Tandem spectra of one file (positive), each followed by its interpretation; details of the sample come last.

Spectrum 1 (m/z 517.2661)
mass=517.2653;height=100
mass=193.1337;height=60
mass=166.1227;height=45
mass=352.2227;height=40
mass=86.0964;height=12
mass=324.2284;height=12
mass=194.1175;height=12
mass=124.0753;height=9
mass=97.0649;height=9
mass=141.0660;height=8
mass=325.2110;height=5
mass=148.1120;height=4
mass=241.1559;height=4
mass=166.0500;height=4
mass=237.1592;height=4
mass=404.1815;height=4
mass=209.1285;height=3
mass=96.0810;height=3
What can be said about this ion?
By mass alone: 148.1120 C10H14N+, 86.0964 C5H12N+. Often a marker: 86.0964 (leucine or isoleucine immonium); isomers are possible. Eluted at 203 s.

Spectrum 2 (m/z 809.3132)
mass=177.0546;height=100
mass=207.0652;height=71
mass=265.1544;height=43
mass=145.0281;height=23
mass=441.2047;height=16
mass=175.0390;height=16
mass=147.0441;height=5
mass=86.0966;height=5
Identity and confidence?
Best ion formula, uncertain: C41H49N2O15+. Eluted at 205 s.
Fragment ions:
265.1544 C14H21N2O3+
207.0652 C11H11O4+
177.0546 C10H9O3+
175.0390 C10H7O3+
147.0441 C9H7O2+
145.0281 C9H5O2+
86.0966 C5H12N+

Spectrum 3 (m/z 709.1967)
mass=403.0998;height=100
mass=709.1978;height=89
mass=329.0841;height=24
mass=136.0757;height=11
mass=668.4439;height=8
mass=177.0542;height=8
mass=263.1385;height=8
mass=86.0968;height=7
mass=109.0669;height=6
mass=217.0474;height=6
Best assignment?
Tentatively COc1cc(C=CC(=O)OCC2OC(COC(C)=O)(OC3OC(COC(C)=O)C(OC(C)=O)C(O)C3OC(C)=O)C(O)C2O)ccc1O or a related isomer (C30H38O18, [M+Na]+). Class: Carboxylic acids and derivatives. A better scan would help confirm this. Eluted at 205 s.
Fragment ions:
709.1978 C30H38NaO18+ (precursor)
329.0841 C12H18NaO9+
217.0474 C10H10NaO4+
177.0542 C10H9O3+
Structure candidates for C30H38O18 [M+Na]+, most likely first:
COc1cc(C=CC(=O)OC2C(O)C(CO)OC2(COC(C)=O)OC2OC(COC(C)=O)C(O)C(OC(C)=O)C2OC(C)=O)ccc1O 0.15
COc1cc(C=CC(=O)OCC2OC(COC(C)=O)(OC3OC(COC(C)=O)C(OC(C)=O)C(O)C3OC(C)=O)C(O)C2O)ccc1O 0.14
something else 0.71

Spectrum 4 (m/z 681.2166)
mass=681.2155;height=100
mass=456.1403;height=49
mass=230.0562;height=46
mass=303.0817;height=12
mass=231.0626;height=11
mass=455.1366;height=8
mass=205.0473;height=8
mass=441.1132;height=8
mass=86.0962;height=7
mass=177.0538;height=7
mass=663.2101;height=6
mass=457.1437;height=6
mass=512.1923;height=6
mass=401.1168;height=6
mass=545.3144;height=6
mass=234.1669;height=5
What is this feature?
Mass differences fit H2O to 663.2101. By mass alone: 86.0962 C5H12N+. Eluted at 205 s.

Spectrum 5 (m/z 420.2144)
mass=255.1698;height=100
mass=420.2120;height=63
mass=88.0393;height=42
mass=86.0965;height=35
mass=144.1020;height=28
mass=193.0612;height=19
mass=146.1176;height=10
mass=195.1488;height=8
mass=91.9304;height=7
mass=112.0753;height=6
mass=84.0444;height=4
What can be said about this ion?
C21H30N3O6+; most likely C21H29N3O6 as [M+H]+. No structure assigned. Eluted at 206 s.
Fragment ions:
420.2120 C21H30N3O6+ (precursor)
255.1698 C13H23N2O3+ (loss of C8H7NO3)
195.1488 C11H19N2O+
193.0612 C9H9N2O3+
146.1176 C7H16NO2+
144.1020 C7H14NO2+
112.0753 C6H10NO+
88.0393 C3H6NO2+
86.0965 C5H12N+
84.0444 C4H6NO+

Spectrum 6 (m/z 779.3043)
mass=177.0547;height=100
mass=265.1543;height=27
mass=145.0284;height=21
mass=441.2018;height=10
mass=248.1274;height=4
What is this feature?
C40H47N2O14+; most likely C40H46N2O14 as [M+H]+. No structure assigned. Class: Cinnamic acids and derivatives. Eluted at 206 s.
Fragment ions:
441.2018 C24H29N2O6+
265.1543 C14H21N2O3+
248.1274 C14H18NO3+
177.0547 C10H9O3+
145.0284 C9H5O2+

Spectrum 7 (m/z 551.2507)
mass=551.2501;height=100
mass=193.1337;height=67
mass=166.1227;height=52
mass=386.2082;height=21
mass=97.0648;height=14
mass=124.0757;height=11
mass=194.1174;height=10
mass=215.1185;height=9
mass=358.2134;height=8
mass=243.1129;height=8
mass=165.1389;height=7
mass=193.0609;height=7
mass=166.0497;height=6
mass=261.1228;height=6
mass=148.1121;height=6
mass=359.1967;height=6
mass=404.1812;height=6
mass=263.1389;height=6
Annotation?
Best ion formula, uncertain: C29H35N4O7+. Eluted at 207 s.
Fragment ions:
551.2501 C29H35N4O7+ (precursor)
404.1812 C20H26N3O6+ (loss of C9H9NO)
386.2082 C21H28N3O4+ (loss of C8H7NO3)
359.1967 C20H27N2O4+ (loss of C9H8N2O3)
358.2134 C20H28N3O3+ (loss of C9H7NO4)
263.1389 C14H19N2O3+
261.1228 C14H17N2O3+
243.1129 C14H15N2O2+
215.1185 C13H15N2O+
194.1174 C11H16NO2+
193.1337 C11H17N2O+
193.0609 C9H9N2O3+
166.1227 C10H16NO+
166.0497 C8H8NO3+
165.1389 C10H17N2+
148.1121 C10H14N+
124.0757 C7H10NO+
97.0648 C6H9O+

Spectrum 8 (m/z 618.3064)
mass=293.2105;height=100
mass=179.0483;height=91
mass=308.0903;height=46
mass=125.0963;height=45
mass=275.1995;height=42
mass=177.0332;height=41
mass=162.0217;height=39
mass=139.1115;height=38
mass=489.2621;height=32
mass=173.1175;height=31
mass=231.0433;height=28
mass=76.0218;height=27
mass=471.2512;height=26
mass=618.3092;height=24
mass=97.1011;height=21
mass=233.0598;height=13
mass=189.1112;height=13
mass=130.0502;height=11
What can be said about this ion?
Best ion formula, uncertain: C28H48N3O10S+. Eluted at 208 s.
Fragment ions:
618.3092 C28H48N3O10S+ (precursor)
489.2621 C23H41N2O7S+ (loss of C5H7NO3)
293.2105 C18H29O3+
275.1995 C18H27O2+
189.1112 C9H17O4+
173.1175 C9H17O3+
162.0217 C5H8NO3S+
139.1115 C9H15O+
130.0502 C5H8NO3+
125.0963 C8H13O+
97.1011 C7H13+
76.0218 C2H6NS+

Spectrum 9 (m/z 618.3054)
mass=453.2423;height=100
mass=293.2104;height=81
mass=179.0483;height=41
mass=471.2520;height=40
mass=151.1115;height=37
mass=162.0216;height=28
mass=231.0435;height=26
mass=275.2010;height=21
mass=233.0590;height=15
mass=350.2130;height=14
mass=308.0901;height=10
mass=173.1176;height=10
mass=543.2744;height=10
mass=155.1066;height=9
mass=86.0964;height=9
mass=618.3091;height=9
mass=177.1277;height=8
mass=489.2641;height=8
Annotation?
C28H48N3O10S+; most likely C28H47N3O10S as [M+H]+. No structure assigned. Eluted at 213 s.
Fragment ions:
618.3091 C28H48N3O10S+ (precursor)
543.2744 C26H43N2O8S+ (loss of C2H5NO2)
489.2641 C23H41N2O7S+ (loss of C5H7NO3)
293.2104 C18H29O3+
275.2010 C18H27O2+
177.1277 C12H17O+
173.1176 C9H17O3+
162.0216 C5H8NO3S+
155.1066 C9H15O2+
151.1115 C10H15O+
86.0964 C5H12N+
Structure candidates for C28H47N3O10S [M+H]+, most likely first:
CCCCCC(O)C(C=CC(=O)CCCCCCCC(=O)O)SCC(NC(=O)CCC(N)C(=O)O)C(=O)NCC(=O)O (in silico) 0.11
something else 0.89

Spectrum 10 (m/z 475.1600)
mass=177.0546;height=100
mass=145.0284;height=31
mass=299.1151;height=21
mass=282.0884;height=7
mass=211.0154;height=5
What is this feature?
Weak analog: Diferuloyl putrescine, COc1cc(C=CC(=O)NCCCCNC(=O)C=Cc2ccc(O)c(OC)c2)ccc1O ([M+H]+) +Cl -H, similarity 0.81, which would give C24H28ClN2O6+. Eluted at 220 s.

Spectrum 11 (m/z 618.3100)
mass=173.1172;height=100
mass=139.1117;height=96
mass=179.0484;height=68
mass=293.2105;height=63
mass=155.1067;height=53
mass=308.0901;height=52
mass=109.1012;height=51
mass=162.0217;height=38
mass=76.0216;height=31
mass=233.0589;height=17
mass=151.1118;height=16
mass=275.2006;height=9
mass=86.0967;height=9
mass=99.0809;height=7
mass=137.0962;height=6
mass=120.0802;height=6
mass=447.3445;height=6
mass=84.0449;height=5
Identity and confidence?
C28H48N3O10S+; most likely C28H47N3O10S as [M+H]+. No structure assigned. Class: Carboxylic acids and derivatives. Eluted at 221 s.
Fragment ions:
293.2105 C18H29O3+
275.2006 C18H27O2+
173.1172 C9H17O3+
162.0217 C5H8NO3S+
155.1067 C9H15O2+
151.1118 C10H15O+
139.1117 C9H15O+
137.0962 C9H13O+
120.0802 C8H10N+
109.1012 C8H13+
99.0809 C6H11O+
86.0967 C5H12N+
84.0449 C4H6NO+
76.0216 C2H6NS+

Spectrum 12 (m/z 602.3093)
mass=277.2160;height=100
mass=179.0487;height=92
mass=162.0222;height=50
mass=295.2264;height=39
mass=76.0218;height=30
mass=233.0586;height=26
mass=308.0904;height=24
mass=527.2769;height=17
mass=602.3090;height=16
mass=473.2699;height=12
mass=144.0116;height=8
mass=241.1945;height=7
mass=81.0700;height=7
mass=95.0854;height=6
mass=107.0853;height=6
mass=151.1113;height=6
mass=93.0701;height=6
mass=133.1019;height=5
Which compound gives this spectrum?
C28H48N3O9S+; most likely C28H47N3O9S as [M+H]+. No structure assigned. Class: Carboxylic acids and derivatives. Eluted at 226 s.
Fragment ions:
602.3090 C28H48N3O9S+ (precursor)
527.2769 C26H43N2O7S+ (loss of C2H5NO2)
473.2699 C23H41N2O6S+ (loss of C5H7NO3)
295.2264 C18H31O3+
277.2160 C18H29O2+
241.1945 C18H25+
162.0222 C5H8NO3S+
151.1113 C10H15O+
144.0116 C5H6NO2S+
133.1019 C10H13+
107.0853 C8H11+
95.0854 C7H11+
93.0701 C7H9+
81.0700 C6H9+
76.0218 C2H6NS+
Structure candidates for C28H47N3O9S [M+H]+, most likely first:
CCCCCC(=O)CC(C=CCCCCCCCC(=O)O)SCC(NC(=O)CCC(N)C(=O)O)C(=O)NCC(=O)O (in silico) 0.06
CCCCCC=CC(CC(=O)CCCCCCCC(=O)O)SCC(NC(=O)CCC(N)C(=O)O)C(=O)NCC(=O)O (in silico) 0.06
something else 0.88

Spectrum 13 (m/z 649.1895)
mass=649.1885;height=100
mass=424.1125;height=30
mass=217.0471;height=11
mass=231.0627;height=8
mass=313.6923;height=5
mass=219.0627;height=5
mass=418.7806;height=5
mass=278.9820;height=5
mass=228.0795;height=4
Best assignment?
C32H34NaO13+; most likely C32H34O13 as [M+Na]+. No structure assigned. A better scan would help confirm this. Eluted at 226 s.
Fragment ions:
649.1885 C32H34NaO13+ (precursor)
231.0627 C11H12NaO4+
228.0795 C14H12O3+•
219.0627 C10H12NaO4+
217.0471 C10H10NaO4+
Structure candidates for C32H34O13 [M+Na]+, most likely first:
COc1cc(C(=O)C(CO)Oc2c(OC)cc(C3Oc4c(OC)cc(C=CC(=O)O)cc4C3CO)cc2OC)cc(OC)c1O (in silico) 0.11
something else 0.89

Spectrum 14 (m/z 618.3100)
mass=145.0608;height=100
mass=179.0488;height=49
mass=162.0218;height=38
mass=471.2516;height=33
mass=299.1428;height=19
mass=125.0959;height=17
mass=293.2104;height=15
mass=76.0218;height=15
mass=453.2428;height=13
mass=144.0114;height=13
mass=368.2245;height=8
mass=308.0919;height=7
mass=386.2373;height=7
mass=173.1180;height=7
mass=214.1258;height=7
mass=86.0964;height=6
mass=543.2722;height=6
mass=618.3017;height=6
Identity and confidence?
Best ion formula, uncertain: C28H48N3O10S+. Eluted at 226 s.
Fragment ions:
618.3017 C28H48N3O10S+ (precursor)
543.2722 C26H43N2O8S+ (loss of C2H5NO2)
368.2245 C20H34NO3S+
293.2104 C18H29O3+
214.1258 C11H20NOS+
173.1180 C9H17O3+
162.0218 C5H8NO3S+
145.0608 C5H9N2O3+
144.0114 C5H6NO2S+
125.0959 C8H13O+
86.0964 C5H12N+
76.0218 C2H6NS+

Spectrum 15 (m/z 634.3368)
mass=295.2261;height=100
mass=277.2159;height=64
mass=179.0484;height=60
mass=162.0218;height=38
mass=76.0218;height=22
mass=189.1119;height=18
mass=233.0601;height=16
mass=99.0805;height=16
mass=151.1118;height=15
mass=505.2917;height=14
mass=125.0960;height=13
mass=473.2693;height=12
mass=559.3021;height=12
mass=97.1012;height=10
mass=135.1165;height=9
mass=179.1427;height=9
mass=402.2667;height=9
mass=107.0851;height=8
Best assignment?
C29H52N3O10S+; most likely C29H51N3O10S as [M+H]+. No structure assigned. Class: Carboxylic acids and derivatives. A better scan would help confirm this. Eluted at 228 s.
Fragment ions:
559.3021 C27H47N2O8S+ (loss of C2H5NO2)
295.2261 C18H31O3+
277.2159 C18H29O2+
189.1119 C9H17O4+
179.1427 C12H19O+
162.0218 C5H8NO3S+
151.1118 C10H15O+
135.1165 C10H15+
125.0960 C8H13O+
107.0851 C8H11+
99.0805 C6H11O+
97.1012 C7H13+
76.0218 C2H6NS+
Structure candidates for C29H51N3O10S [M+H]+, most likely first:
CCCCCC(O)C(CC(=O)CCCCCCCCC(=O)OC)SCC(NC(=O)CCC(N)C(=O)O)C(=O)NCC(=O)O (in silico) 0.11
CCCCCC(=O)CC(SCC(NC(=O)CCC(N)C(=O)O)C(=O)NCC(=O)O)C(O)CCCCCCCCC(=O)OC (in silico) 0.04
something else 0.85

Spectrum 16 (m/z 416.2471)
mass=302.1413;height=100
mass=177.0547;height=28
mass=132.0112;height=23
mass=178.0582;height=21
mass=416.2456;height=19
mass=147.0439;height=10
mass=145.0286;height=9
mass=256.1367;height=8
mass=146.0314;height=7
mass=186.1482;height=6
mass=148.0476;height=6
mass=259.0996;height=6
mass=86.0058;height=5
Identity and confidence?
Best ion formula, uncertain: C21H38NO5S+. A better scan would help confirm this. Eluted at 228 s.
Fragment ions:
416.2456 C21H38NO5S+ (precursor)
302.1413 C14H24NO4S+ (loss of C7H14O)
259.0996 C12H19O4S+ (loss of C9H19NO)
256.1367 C13H22NO2S+ (loss of C8H16O3)
186.1482 C10H20NO2+
177.0547 C10H9O3+
147.0439 C9H7O2+
145.0286 C9H5O2+
132.0112 C4H6NO2S+
86.0058 C3H4NS+

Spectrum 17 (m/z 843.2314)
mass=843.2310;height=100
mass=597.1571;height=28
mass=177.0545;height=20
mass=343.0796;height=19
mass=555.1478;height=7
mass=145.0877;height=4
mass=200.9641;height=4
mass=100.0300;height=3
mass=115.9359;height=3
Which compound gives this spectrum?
Tentatively COc1cc(C=CC(=O)OCC2OC(COC(C)=O)(OC3OC(COC(C)=O)C(O)C(O)C3OC(C)=O)C(OC(=O)C=Cc3ccc(O)c(OC)c3)C2O)ccc1O or a related isomer (C38H44O20, [M+Na]+). Class: Carboxylic acids and derivatives. Eluted at 233 s.
Fragment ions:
843.2310 C38H44NaO20+ (precursor)
200.9641 C4H2NaO8+
177.0545 C10H9O3+
Structure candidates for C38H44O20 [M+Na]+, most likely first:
Smiglaside C (Not validated), COc1cc(C=CC(=O)OCC2OC(CO)(OC3OC(COC(C)=O)C(OC(C)=O)C(O)C3OC(C)=O)C(OC(=O)C=Cc3ccc(O)c(OC)c3)C2O)ccc1O 0.30
COc1cc(C=CC(=O)OCC2OC(COC(C)=O)(OC3OC(COC(C)=O)C(O)C(O)C3OC(C)=O)C(OC(=O)C=Cc3ccc(O)c(OC)c3)C2O)ccc1O 0.20
something else 0.50

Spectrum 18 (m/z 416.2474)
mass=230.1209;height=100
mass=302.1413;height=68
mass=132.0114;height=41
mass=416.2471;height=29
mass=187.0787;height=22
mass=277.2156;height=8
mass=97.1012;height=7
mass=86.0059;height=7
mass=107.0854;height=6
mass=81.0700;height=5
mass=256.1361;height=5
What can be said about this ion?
Best ion formula, uncertain: C21H38NO5S+. A better scan would help confirm this. Eluted at 234 s.
Fragment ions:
416.2471 C21H38NO5S+ (precursor)
302.1413 C14H24NO4S+ (loss of C7H14O)
277.2156 C18H29O2+ (loss of C3H9NO3S)
256.1361 C13H22NO2S+ (loss of C8H16O3)
230.1209 C11H20NO2S+ (loss of C10H18O3)
187.0787 C9H15O2S+
132.0114 C4H6NO2S+
107.0854 C8H11+
97.1012 C7H13+
86.0059 C3H4NS+
81.0700 C6H9+
Structure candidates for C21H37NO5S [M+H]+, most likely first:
CCCCCC=CC(CC(=O)CCCCCCCC(=O)O)SCC(N)C(=O)O (in silico) 0.10
something else 0.90

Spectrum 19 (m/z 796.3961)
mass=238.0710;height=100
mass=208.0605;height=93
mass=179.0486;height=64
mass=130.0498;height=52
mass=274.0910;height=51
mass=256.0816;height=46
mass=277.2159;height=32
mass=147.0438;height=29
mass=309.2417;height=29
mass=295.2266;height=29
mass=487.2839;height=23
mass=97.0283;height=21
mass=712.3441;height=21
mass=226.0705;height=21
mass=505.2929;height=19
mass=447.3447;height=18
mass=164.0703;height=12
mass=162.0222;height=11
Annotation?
By mass alone: 130.0498 C5H8NO3+. Eluted at 236 s.

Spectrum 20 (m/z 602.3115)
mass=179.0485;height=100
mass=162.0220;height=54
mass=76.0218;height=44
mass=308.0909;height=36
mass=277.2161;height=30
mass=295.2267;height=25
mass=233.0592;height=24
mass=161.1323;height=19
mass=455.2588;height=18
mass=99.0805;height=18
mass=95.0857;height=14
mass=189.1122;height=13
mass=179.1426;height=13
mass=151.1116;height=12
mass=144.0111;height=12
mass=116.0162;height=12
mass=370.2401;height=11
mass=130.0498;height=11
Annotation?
C28H48N3O9S+; most likely C28H47N3O9S as [M+H]+. No structure assigned. Eluted at 237 s.
Fragment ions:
455.2588 C23H39N2O5S+ (loss of C5H9NO4)
295.2267 C18H31O3+
277.2161 C18H29O2+
189.1122 C9H17O4+
179.1426 C12H19O+
162.0220 C5H8NO3S+
161.1323 C12H17+
151.1116 C10H15O+
144.0111 C5H6NO2S+
130.0498 C5H8NO3+
116.0162 C4H6NOS+
99.0805 C6H11O+
95.0857 C7H11+
76.0218 C2H6NS+

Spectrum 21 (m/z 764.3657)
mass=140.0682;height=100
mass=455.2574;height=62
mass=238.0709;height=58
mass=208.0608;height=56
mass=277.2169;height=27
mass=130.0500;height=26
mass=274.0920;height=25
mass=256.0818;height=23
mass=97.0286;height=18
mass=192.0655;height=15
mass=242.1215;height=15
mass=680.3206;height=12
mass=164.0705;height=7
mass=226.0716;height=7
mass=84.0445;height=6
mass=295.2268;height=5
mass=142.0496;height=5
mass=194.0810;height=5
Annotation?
By mass alone: 142.0496 C6H8NO3+, 130.0500 C5H8NO3+, 84.0445 C4H6NO+. Eluted at 239 s.

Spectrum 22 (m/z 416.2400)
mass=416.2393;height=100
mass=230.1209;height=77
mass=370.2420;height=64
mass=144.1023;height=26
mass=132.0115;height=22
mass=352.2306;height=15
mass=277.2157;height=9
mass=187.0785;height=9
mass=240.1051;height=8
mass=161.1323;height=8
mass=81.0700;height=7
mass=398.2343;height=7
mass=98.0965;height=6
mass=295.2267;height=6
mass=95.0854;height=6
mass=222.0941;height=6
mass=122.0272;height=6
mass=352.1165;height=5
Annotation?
By mass alone: 161.1323 C12H17+, 98.0965 C6H12N+, 95.0854 C7H11+, 81.0700 C6H9+. Eluted at 241 s.

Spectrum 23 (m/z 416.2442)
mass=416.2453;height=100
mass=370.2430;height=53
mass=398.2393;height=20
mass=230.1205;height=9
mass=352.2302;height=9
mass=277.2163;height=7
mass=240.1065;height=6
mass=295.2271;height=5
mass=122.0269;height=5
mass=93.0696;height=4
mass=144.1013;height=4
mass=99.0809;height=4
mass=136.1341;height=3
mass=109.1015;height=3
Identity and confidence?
Best ion formula, uncertain: C21H38NO5S+. Eluted at 241 s.
Fragment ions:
416.2453 C21H38NO5S+ (precursor)
370.2430 C20H36NO3S+ (loss of CH2O2)
352.2302 C20H34NO2S+ (loss of CH2O2 + H2O)
295.2271 C18H31O3+ (loss of C3H7NO2S)
277.2163 C18H29O2+ (loss of C3H9NO3S)
240.1065 C12H18NO2S+ (loss of C9H20O3)
230.1205 C11H20NO2S+ (loss of C10H18O3)
144.1013 C7H14NO2+
122.0269 C3H8NO2S+
109.1015 C8H13+
99.0809 C6H11O+
93.0696 C7H9+

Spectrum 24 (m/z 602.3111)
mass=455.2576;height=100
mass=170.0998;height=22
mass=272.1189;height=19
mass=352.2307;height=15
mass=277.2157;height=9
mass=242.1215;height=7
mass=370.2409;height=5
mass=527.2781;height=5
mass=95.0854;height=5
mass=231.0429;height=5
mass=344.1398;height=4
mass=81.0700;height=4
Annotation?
Best ion formula, uncertain: C28H48N3O9S+. Class: Carboxylic acids and derivatives. A better scan would help confirm this. Eluted at 242 s.
Fragment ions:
527.2781 C26H43N2O7S+ (loss of C2H5NO2)
277.2157 C18H29O2+
272.1189 C18H14N3+
242.1215 C12H20NO2S+
170.0998 C9H16NS+
95.0854 C7H11+
81.0700 C6H9+

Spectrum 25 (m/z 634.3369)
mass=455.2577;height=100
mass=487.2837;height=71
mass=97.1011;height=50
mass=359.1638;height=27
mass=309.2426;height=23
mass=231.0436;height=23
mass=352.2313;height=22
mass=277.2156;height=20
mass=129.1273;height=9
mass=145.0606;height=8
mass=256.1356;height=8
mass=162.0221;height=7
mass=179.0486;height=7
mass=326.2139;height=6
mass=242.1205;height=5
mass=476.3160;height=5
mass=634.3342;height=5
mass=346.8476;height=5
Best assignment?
C29H52N3O10S+; most likely C29H51N3O10S as [M+H]+. No structure assigned. Eluted at 246 s.
Fragment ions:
634.3342 C29H52N3O10S+ (precursor)
309.2426 C19H33O3+
277.2156 C18H29O2+
256.1356 C13H22NO2S+
242.1205 C12H20NO2S+
162.0221 C5H8NO3S+
145.0606 C5H9N2O3+
129.1273 C8H17O+
97.1011 C7H13+

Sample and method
Organism: Zea mays, Bacillus subtilis
Acquired on: Q-Exactive
Preparation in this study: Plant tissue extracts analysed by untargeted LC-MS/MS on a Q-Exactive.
Time: time point T2
Material: seed
Study: Corn Time Laps II
Tags: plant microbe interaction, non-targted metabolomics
